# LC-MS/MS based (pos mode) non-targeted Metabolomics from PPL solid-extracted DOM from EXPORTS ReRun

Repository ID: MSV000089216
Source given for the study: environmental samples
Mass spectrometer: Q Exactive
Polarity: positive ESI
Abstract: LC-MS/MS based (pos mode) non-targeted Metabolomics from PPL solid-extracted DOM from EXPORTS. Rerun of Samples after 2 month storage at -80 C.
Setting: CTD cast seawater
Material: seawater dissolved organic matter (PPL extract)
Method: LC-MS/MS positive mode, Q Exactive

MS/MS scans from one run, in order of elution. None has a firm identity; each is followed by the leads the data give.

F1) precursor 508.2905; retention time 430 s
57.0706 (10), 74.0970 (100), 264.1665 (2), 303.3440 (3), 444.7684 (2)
Ion formula probably C27H42NO8+. A better scan would help confirm this. Estimated probability 0.70.
Annotated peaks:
- m/z 74.0970 C4H12N+
- m/z 57.0706 C4H9+

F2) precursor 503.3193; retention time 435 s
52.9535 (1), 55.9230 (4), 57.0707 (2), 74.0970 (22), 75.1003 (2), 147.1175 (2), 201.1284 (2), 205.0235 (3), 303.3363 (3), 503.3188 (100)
Ion formula probably C24H48NaO9+. This ion alone may not settle the call.

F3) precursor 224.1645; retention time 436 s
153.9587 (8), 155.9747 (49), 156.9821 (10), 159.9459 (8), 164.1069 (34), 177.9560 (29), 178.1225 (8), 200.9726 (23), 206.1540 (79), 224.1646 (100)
Ion formula C13H22NO2+; adduct and structure open. A better scan would help confirm this.

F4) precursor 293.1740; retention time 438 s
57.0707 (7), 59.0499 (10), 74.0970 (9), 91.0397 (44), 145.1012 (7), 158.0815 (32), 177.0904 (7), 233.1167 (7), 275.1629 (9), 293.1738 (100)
Low-mass fragments fit 145.1012 C11H13+, 91.0397 C3H7O3+, 74.0970 C4H12N+.

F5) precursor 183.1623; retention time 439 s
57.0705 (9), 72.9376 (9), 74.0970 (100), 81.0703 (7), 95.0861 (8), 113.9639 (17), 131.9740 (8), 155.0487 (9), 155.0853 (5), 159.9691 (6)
Low-mass fragments fit 74.0970 C4H12N+.

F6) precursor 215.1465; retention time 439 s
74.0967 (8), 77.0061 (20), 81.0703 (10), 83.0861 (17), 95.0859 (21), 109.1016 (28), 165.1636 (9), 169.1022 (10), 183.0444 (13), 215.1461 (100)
Ion formula probably C12H23OS+. Estimated probability 0.82.
Annotated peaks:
- m/z 215.1461 C12H23OS+ (precursor)
- m/z 165.1636 C12H21+ loss of H2OS
- m/z 109.1016 C8H13+
- m/z 95.0859 C7H11+
- m/z 83.0861 C6H11+
- m/z 81.0703 C6H9+
- m/z 77.0061 C2H5OS+

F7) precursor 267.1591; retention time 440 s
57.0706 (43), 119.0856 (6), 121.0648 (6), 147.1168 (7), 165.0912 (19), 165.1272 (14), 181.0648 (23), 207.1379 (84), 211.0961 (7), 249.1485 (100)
Likely formula C15H22O4 ([M+H]+, ion C15H23O4+). Estimated probability 0.75.
Annotated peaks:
- m/z 249.1485 C15H21O3+ loss of H2O
- m/z 207.1379 C13H19O2+ loss of C2H4O2
- m/z 165.1272 C11H17O+
- m/z 165.0912 C10H13O2+
- m/z 147.1168 C11H15+
- m/z 121.0648 C8H9O+
- m/z 119.0856 C9H11+
- m/z 57.0706 C4H9+

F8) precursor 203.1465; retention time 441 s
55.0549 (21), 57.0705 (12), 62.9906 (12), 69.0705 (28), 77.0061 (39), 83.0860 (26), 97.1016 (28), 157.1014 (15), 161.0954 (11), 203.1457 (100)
Ion formula probably C11H23OS+. Estimated probability 0.85.
Annotated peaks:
- m/z 203.1457 C11H23OS+ (precursor)
- m/z 97.1016 C7H13+
- m/z 83.0860 C6H11+
- m/z 77.0061 C2H5OS+
- m/z 69.0705 C5H9+
- m/z 62.9906 CH3OS+
- m/z 57.0705 C4H9+
- m/z 55.0549 C4H7+
Possible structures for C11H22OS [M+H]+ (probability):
- CCCCCCCCCCC=S=O (in silico), p=0.17
- something else, p=0.83

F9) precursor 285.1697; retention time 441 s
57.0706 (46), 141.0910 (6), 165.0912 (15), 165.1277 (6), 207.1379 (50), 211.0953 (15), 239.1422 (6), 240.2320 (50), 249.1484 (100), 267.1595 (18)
Likely formula C15H24O5 ([M+H]+, ion C15H25O5+). Estimated probability 0.81.
Annotated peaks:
- m/z 267.1595 C15H23O4+ loss of H2O
- m/z 249.1484 C15H21O3+ loss of 2 H2O
- m/z 207.1379 C13H19O2+ loss of C2H6O3
- m/z 165.1277 C11H17O+
- m/z 165.0912 C10H13O2+
- m/z 141.0910 C8H13O2+
- m/z 57.0706 C4H9+

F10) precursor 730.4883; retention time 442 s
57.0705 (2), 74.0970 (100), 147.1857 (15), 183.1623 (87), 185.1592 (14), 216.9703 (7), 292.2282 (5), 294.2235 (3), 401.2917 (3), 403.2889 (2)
Ranked ion formulas (unconfirmed): C42H68NO9+ 0.57. Top candidate: [M+H]+ of C42H67NO9. If C42H68NO9+: peaks explained: 292.2282 C18H30NO2+, 74.0970 C4H12N+.

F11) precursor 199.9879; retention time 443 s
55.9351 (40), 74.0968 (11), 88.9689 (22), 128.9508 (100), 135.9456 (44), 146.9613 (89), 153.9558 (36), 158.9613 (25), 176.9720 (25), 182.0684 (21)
Reads as inorganic or metal-containing ion. Estimated probability 0.80.

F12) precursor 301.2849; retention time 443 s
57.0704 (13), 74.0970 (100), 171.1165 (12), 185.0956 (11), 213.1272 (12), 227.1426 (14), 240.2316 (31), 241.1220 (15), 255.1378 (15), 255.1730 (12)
Ion formula probably C17H37N2O2+. A better scan would help confirm this.

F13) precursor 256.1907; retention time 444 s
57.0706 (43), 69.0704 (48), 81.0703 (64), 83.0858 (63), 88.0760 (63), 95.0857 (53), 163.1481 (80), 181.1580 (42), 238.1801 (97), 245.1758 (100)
Ion formula C14H26NO3+; adduct and structure open. Estimated probability 0.98.
Annotated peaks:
- m/z 238.1801 C14H24NO2+ loss of H2O
- m/z 163.1481 C12H19+ loss of C2H7NO3
- m/z 95.0857 C7H11+
- m/z 88.0760 C4H10NO+
- m/z 83.0858 C6H11+
- m/z 81.0703 C6H9+
- m/z 69.0704 C5H9+
- m/z 57.0706 C4H9+

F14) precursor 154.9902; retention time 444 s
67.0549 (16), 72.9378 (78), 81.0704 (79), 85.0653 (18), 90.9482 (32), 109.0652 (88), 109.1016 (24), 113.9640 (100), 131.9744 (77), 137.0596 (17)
Reads as iron adduct ion (FeC4H7N2O+). Estimated probability 0.93.

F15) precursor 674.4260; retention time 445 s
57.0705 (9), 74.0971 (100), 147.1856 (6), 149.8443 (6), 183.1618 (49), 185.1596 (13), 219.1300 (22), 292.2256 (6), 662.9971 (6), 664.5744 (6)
Low-mass fragments fit 74.0971 C4H12N+, 57.0705 C4H9+.

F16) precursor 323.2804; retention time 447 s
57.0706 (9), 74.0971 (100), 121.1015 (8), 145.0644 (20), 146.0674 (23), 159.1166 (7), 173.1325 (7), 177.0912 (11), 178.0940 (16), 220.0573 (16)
Ranked ion formulas (unconfirmed): C18H35N4O+ 0.11. Low-mass fragments fit 121.1015 C9H13+, 74.0971 C4H12N+.

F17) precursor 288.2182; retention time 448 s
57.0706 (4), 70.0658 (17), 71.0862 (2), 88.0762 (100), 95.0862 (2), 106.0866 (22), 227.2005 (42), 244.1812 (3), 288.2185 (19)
Ion formula probably C15H30NO4+. Estimated probability 0.57.
Annotated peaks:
- m/z 288.2185 C15H30NO4+ (precursor)
- m/z 227.2005 C14H27O2+ loss of CH3NO2
- m/z 106.0866 C4H12NO2+
- m/z 88.0762 C4H10NO+
- m/z 70.0658 C4H8N+
- m/z 57.0706 C4H9+

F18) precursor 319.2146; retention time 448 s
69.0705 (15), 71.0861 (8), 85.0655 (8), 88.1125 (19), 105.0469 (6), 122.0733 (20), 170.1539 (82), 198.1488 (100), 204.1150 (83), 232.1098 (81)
Low-mass fragments fit 88.1125 C5H14N+, 85.0655 C5H9O+, 71.0861 C5H11+, 69.0705 C5H9+.

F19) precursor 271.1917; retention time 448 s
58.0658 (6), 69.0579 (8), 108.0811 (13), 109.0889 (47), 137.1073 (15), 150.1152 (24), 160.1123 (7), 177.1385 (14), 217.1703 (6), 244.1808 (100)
Precursor loses HCN to 244.1808. Low-mass fragments fit 160.1123 C11H14N+, 137.1073 C8H13N2+, 108.0811 C7H10N+.

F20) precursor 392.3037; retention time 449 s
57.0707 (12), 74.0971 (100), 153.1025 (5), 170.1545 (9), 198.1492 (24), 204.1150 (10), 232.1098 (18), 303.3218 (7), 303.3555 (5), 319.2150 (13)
Low-mass fragments fit 170.1545 C10H20NO+, 74.0971 C4H12N+.

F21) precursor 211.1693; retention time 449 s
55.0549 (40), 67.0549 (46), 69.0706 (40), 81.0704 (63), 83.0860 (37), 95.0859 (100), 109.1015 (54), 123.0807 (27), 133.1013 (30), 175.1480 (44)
Probably FA 13:1;O, C13H24O3, as [M+H-H2O]+. Estimated probability 0.74.
Annotated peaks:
- m/z 175.1480 C13H19+ loss of 2 H2O
- m/z 133.1013 C10H13+ loss of C3H10O2
- m/z 123.0807 C8H11O+ loss of C5H12O
- m/z 109.1015 C8H13+
- m/z 95.0859 C7H11+
- m/z 83.0860 C6H11+
- m/z 81.0704 C6H9+
- m/z 69.0706 C5H9+
- m/z 67.0549 C5H7+
- m/z 55.0549 C4H7+

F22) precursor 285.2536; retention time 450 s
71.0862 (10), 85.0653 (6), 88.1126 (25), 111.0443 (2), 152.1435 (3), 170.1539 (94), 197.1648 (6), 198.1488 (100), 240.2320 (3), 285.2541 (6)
[M+H]+ of C16H32N2O2; best candidate, uncertain: N,N'-dipentylhexanediamide, CCCCCNC(=O)CCCCC(=O)NCCCCC. Estimated probability 0.59.
Annotated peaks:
- m/z 285.2541 C16H33N2O2+ (precursor)
- m/z 198.1488 C11H20NO2+ loss of C5H13N
- m/z 197.1648 C11H21N2O+ loss of C5H12O
- m/z 170.1539 C10H20NO+
- m/z 88.1126 C5H14N+
- m/z 85.0653 C5H9O+
- m/z 71.0862 C5H11+
Possible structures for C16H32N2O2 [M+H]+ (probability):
- N,N'-dipentylhexanediamide, CCCCCNC(=O)CCCCC(=O)NCCCCC, p=0.59
- N,N'-bis(3-methylbutyl)hexanediamide, CC(C)CCNC(=O)CCCCC(=O)NCCC(C)C, p=0.06
- something else, p=0.35

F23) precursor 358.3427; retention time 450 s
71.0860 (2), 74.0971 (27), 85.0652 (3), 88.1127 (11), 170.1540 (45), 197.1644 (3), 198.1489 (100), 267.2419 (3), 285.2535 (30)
Ranked ion formulas (unconfirmed): C20H44N3O2+ 0.25. Low-mass fragments fit 170.1540 C10H20NO+, 88.1127 C5H14N+, 74.0971 C4H12N+.

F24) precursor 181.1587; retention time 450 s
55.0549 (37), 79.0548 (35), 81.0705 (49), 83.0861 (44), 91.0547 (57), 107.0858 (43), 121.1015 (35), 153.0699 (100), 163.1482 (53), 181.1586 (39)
Ion formula C12H21O+; adduct and structure open. Estimated probability 1.00.
Annotated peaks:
- m/z 181.1586 C12H21O+ (precursor)
- m/z 163.1482 C12H19+ loss of H2O
- m/z 121.1015 C9H13+ loss of C3H8O
- m/z 107.0858 C8H11+ loss of C4H10O
- m/z 91.0547 C7H7+ loss of C5H14O
- m/z 83.0861 C6H11+ loss of C6H10O
- m/z 81.0705 C6H9+
- m/z 79.0548 C6H7+
- m/z 55.0549 C4H7+

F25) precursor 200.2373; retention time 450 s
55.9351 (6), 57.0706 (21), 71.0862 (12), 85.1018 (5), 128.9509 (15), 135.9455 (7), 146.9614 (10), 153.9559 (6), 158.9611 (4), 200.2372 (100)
Ion formula C13H30N+; adduct and structure open.

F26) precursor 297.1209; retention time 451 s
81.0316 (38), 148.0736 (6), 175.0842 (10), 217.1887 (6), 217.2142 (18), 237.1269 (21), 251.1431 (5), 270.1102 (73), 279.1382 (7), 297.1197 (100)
Precursor loses HCN to 270.1102.

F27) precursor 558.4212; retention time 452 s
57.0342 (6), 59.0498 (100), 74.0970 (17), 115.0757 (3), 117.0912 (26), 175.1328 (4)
Likely PPG (9), CC(O)COC(C)COC(C)COC(C)COC(C)COC(C)COC(C)COC(C)COC(C)CO (C27H56O10, [M+NH4]+). Estimated probability 0.86.
Annotated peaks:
- m/z 175.1328 C9H19O3+
- m/z 117.0912 C6H13O2+
- m/z 59.0498 C3H7O+
- m/z 57.0342 C3H5O+
Possible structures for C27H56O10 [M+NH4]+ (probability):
- PPG (9), CC(O)COC(C)COC(C)COC(C)COC(C)COC(C)COC(C)COC(C)COC(C)CO, p=0.86
- something else, p=0.14

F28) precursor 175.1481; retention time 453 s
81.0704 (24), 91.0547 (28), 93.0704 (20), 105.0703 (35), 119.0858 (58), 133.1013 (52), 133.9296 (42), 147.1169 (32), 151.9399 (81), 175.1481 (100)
Ion formula C13H19+; adduct and structure open. May be an in-source fragment. Estimated probability 1.00.
Annotated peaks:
- m/z 175.1481 C13H19+ (precursor)
- m/z 147.1169 C11H15+ loss of C2H4
- m/z 133.1013 C10H13+ loss of C3H6
- m/z 119.0858 C9H11+ loss of C4H8
- m/z 105.0703 C8H9+ loss of C5H10
- m/z 93.0704 C7H9+ loss of C6H10
- m/z 91.0547 C7H7+ loss of C6H12
- m/z 81.0704 C6H9+ loss of C7H10

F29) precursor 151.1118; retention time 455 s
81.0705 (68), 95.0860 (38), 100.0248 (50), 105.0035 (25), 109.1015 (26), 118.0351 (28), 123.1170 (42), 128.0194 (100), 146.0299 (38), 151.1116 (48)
Likely formula C10H14O ([M+H]+, ion C10H15O+). Some main peaks are unassigned, so the spectrum may be mixed.

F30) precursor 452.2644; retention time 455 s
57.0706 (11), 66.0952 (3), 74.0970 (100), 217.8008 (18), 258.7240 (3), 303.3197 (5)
Ranked ion formulas (unconfirmed): C24H38NO7+ 0.20. Low-mass fragments fit 74.0970 C4H12N+.

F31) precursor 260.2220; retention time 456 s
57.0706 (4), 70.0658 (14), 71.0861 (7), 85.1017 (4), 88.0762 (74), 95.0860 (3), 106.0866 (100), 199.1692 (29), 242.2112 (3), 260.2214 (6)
Likely N,N-bis(2-hydroxyethyl)decanamide, CCCCCCCCCC(=O)N(CCO)CCO (C14H29NO3, [M+H]+). Estimated probability 0.77.
Annotated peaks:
- m/z 260.2214 C14H30NO3+ (precursor)
- m/z 199.1692 C12H23O2+ loss of C2H7NO
- m/z 106.0866 C4H12NO2+ (*N(CCO)CCO)
- m/z 88.0762 C4H10NO+
- m/z 71.0861 C5H11+ (*CCCCC)
- m/z 70.0658 C4H8N+
- m/z 57.0706 C4H9+ (*CCCC)
Possible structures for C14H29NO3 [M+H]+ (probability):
- N,N-bis(2-hydroxyethyl)decanamide, CCCCCCCCCC(=O)N(CCO)CCO, p=0.77
- something else, p=0.23

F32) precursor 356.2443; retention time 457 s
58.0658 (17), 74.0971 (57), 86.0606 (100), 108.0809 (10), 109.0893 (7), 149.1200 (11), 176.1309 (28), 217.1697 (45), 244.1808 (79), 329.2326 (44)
Low-mass fragments fit 108.0809 C7H10N+, 86.0606 C4H8NO+, 74.0971 C4H12N+.

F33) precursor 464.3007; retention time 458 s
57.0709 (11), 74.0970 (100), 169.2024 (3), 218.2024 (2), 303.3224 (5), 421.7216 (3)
Ranked ion formulas (unconfirmed): C26H42NO6+ 0.37. Low-mass fragments fit 74.0970 C4H12N+.

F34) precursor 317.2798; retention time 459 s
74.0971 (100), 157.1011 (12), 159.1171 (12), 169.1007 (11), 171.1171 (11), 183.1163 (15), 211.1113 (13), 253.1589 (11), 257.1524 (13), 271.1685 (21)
Ion formula probably C17H37N2O3+. A better scan would help confirm this. Estimated probability 0.77.
Annotated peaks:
- m/z 171.1171 C13H15+
- m/z 159.1171 C12H15+
- m/z 157.1011 C12H13+
- m/z 74.0971 C4H12N+
